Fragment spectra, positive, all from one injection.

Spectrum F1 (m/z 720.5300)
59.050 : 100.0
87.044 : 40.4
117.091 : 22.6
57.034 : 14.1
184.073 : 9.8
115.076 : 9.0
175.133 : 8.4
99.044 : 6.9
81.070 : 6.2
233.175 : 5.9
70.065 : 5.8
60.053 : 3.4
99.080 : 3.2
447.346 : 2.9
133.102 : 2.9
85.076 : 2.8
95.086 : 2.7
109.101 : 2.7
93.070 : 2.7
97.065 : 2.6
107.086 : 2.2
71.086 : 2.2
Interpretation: Low-mass fragments fit 87.044 C4H7O2+, 81.070 C6H9+, 70.065 C4H8N+, 59.050 C3H7O+, 57.034 C3H5O+. Elutes at 409 s.

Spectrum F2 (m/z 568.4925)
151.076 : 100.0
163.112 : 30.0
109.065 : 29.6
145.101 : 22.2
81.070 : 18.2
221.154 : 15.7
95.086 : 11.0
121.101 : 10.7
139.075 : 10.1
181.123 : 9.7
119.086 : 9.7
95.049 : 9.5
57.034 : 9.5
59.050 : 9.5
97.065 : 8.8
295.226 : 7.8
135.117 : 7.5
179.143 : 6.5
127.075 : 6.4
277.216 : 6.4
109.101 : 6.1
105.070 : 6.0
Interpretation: Tentative formulas, best first: C34H66NO5+ (score 0.85, explains 100%). Top candidate: [M+NH4]+ of C34H62O5. If C34H66NO5+: peaks explained: 295.226 C18H31O3+, 277.216 C18H29O2+, 221.154 C14H21O2+, 181.123 C11H17O2+, 179.143 C12H19O+, 163.112 C11H15O+, 151.076 C9H11O2+, 145.101 C11H13+, 139.075 C8H11O2+, 135.117 C10H15+, 127.075 C7H11O2+, 119.086 C9H11+, 109.101 C8H13+, 109.065 C7H9O+, 105.070 C8H9+, 97.065 C6H9O+, 95.086 C7H11+, 95.049 C6H7O+, 81.070 C6H9+, 59.050 C3H7O+, 57.034 C3H5O+. Elutes at 409 s.

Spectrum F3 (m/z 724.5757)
262.253 : 100.0 = C18H32N+
87.044 : 80.3 = C4H7O2+
59.050 : 71.5 = C3H7O+
119.086 : 30.3 = C9H11+
95.086 : 27.7 = C7H11+
81.070 : 27.5 = C6H9+
71.086 : 24.6 = C5H11+
103.076 : 22.2 = C5H11O2+
89.060 : 21.5
167.107 : 20.7 = C10H15O2+
93.070 : 20.0 = C7H9+
121.101 : 19.5
183.102 : 18.8 = C10H15O3+
149.096 : 18.0 = C10H13O+
107.086 : 17.1 = C8H11+
99.044 : 16.6 = C5H7O2+
57.070 : 16.4 = C4H9+
57.034 : 16.3 = C3H5O+
109.101 : 16.2 = C8H13+
117.091 : 15.6 = C6H13O2+
83.086 : 15.3 = C6H11+
544.510 : 8.9 = C36H66NO2+ loss of C6H12O6
Interpretation: Tentatively the lipid HexCer 36:3;O2 (C42H77NO8, [M+H]+). This scan alone may not settle the call. Elutes at 409 s.

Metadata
Source: Homo sapiens
Instrument: Q Exactive
Study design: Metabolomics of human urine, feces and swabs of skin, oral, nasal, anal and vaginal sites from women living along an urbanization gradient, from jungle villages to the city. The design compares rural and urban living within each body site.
Sample metadata: extract: ethanol-water (9:1); material: anal region; method: C18 positive ESI, Q Exactive; clinical group: healthy
Study: Amerindians UrbanizationGradient
MassIVE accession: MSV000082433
